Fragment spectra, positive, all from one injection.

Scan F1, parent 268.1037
136.0617 999 [C5H6N5+]; 195.1015 359; 177.0907 204; 177.0073 102; 98.9840 44; 137.0652 24; 131.0014 23; 80.0813 19; 80.0323 16
Call: Tentatively Adenosine, Nc1ncnc2c1ncn2C1OC(CO)C(O)C1O or a related isomer (C10H13N5O4, [M+H]+). This scan alone may not settle the call. Estimated probability 0.55. tR 85 s.
Chance of each structure for C10H13N5O4 [M+H]+: Adenosine, Nc1ncnc2c1ncn2C1OC(CO)C(O)C1O: 0.24 | something else: 0.76

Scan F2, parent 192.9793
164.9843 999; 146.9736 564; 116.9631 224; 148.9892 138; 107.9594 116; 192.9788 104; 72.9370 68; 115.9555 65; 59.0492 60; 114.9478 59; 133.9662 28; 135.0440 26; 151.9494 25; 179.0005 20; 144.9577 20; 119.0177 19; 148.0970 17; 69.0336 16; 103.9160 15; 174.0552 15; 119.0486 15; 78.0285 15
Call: Likely inorganic or metal-containing ion. Estimated probability 0.80. tR 82 s.

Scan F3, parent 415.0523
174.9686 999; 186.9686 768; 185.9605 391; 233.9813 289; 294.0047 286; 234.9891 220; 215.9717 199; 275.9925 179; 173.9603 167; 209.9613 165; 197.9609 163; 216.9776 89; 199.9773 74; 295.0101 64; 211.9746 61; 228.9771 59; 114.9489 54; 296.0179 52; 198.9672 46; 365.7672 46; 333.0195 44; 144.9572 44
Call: Likely inorganic or metal-containing ion. Estimated probability 0.80. tR 79 s.

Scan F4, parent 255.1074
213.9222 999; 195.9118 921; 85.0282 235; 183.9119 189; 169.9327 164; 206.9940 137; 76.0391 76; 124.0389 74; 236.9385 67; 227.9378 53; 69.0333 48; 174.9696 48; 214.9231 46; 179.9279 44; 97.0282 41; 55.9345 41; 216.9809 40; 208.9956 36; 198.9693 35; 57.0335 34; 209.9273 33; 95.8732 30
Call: Tentative composition C9H19O8+. Much of the strong signal is not assigned to this ion. tR 82 s.

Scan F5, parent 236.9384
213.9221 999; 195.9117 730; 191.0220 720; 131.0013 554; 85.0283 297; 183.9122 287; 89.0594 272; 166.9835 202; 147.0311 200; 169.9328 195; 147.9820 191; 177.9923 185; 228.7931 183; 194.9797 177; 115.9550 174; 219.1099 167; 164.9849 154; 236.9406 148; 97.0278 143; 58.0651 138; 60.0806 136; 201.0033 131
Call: No formula scored well. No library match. tR 89 s.

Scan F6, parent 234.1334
217.1065 999 [C10H17O5+]; 173.0804 548 [C8H13O4+]; 155.0699 441 [C8H11O3+]; 111.0437 224 [C6H7O2+]; 189.0201 219; 163.0053 83; 100.1118 78; 116.9631 75; 199.0973 71; 164.9843 67; 72.9369 41; 144.9939 39; 131.9503 39; 146.9736 39; 83.0488 34; 117.9709 33; 145.9662 32; 218.1106 32; 101.0593 29; 192.9794 29; 207.0310 27; 115.9551 27
Call: [M+NH4]+ of C10H16O5, probably Lactone G (AA-DEG), O=C1CCCCC(=O)OCCOCCO1. Estimated probability 0.82. tR 94 s.
Chance of each structure for C10H16O5 [M+NH4]+: Lactone G (AA-DEG), O=C1CCCCC(=O)OCCOCCO1: 0.82 | something else: 0.18

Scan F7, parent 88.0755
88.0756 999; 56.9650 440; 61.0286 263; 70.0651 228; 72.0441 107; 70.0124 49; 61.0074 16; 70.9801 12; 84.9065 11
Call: C4H10NO+; most likely C4H9NO as [M+H]+. No structure assigned. tR 99 s.

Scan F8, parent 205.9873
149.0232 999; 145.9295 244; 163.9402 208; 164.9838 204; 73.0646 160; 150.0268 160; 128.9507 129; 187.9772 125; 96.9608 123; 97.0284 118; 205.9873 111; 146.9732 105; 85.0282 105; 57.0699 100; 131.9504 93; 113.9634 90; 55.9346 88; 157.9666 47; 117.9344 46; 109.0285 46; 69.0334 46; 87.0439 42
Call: Likely inorganic or metal-containing ion. Estimated probability 0.80. tR 88 s.

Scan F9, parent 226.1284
85.0282 999 [C4H5O2+]; 127.0387 425 [C6H7O3+]; 97.0282 410 [C5H5O2+]; 61.0285 384 [C2H5O2+]; 99.9689 324; 91.0387 290 [C3H7O3+]; 143.9587 247; 145.0494 247 [C6H9O4+]; 69.0334 157 [C4H5O+]; 117.9796 140; 99.0442 124 [C5H7O2+]; 73.0282 102 [C3H5O2+]; 167.0703 100; 114.9563 86; 139.9878 81; 163.0600 80 [C6H11O5+]; 113.9638 46; 98.9613 46; 115.9641 42; 57.0336 40 [C3H5O+]; 96.0443 28; 161.9697 27
Call: Tentatively Eleutheroside C, CCOC1OC(CO)C(O)C(O)C1O or a related isomer (C8H16O6, [M+NH4]+). Estimated probability 0.53. tR 96 s.
Chance of each structure for C8H16O6 [M+NH4]+: Eleutheroside C, CCOC1OC(CO)C(O)C(O)C1O: 0.53 | 5-ethoxy-2-(hydroxymethyl)oxane-3,4,5-triol, CCOC1(O)COC(CO)C(O)C1O: 0.08 | something else: 0.39

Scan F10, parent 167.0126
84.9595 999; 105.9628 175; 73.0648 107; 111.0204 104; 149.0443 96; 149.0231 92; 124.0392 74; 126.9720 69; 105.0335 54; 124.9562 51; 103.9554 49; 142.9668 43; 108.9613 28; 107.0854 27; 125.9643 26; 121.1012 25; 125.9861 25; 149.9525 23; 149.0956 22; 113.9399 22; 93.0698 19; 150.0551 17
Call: No formula scored well. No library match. tR 79 s.

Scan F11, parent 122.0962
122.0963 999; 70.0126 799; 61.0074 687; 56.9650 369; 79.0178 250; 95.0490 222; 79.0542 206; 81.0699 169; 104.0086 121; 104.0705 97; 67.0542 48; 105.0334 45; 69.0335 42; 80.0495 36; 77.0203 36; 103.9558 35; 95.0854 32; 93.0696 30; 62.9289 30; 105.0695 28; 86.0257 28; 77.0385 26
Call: Tentative composition C8H12N+. This spectrum alone may not be enough to confirm it. tR 83 s.

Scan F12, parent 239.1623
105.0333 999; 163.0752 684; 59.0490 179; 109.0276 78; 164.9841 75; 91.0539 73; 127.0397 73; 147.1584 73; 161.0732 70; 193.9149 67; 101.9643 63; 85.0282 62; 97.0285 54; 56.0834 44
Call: Fragments with one fitting formula: 97.0285 C5H5O2+, 91.0539 C7H7+, 85.0282 C4H5O2+, 59.0490 C3H7O+. No formula scored well. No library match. tR 90 s.

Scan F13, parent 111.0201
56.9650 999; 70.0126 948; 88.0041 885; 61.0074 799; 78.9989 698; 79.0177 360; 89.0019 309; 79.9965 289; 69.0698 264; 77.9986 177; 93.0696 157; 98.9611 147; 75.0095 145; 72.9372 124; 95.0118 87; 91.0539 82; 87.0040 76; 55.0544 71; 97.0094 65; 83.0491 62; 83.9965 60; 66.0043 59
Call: No formula scored well. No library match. tR 94 s.

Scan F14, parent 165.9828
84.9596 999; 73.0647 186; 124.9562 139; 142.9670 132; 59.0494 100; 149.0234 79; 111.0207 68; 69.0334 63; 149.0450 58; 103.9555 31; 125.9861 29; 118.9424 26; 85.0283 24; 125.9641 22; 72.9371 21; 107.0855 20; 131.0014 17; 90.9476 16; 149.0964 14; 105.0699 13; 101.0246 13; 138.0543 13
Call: Likely inorganic or metal-containing ion. Estimated probability 0.80. tR 78 s.

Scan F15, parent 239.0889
105.0333 999 [C7H5O+]; 163.0750 732 [C10H11O2+]; 239.0891 306 [C10H16NaO5+ precursor]; 59.0492 270 [C3H7O+]; 158.0119 180; 91.0542 137 [C7H7+]; 221.0832 70; 119.0854 54 [C9H11+]; 84.9593 51; 95.0854 50 [C7H11+]; 162.9693 41; 110.8912 35
Call: Tentatively Lactone G (AA-DEG), O=C1CCCCC(=O)OCCOCCO1 (C10H16O5, [M+Na]+). This ion alone may not settle the call. Estimated probability 0.58. tR 100 s.

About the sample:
Organisms in the study include: Aspergillaceae sp., Meruliaceae sp.
MS platform: Q Exactive Plus
Preparation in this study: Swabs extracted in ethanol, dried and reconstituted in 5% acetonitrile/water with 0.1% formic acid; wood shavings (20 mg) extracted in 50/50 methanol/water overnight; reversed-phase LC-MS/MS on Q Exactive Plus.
Extract: ethanol swab extract
Method: reverse phase LC-MS/MS, Q Exactive Plus
Material: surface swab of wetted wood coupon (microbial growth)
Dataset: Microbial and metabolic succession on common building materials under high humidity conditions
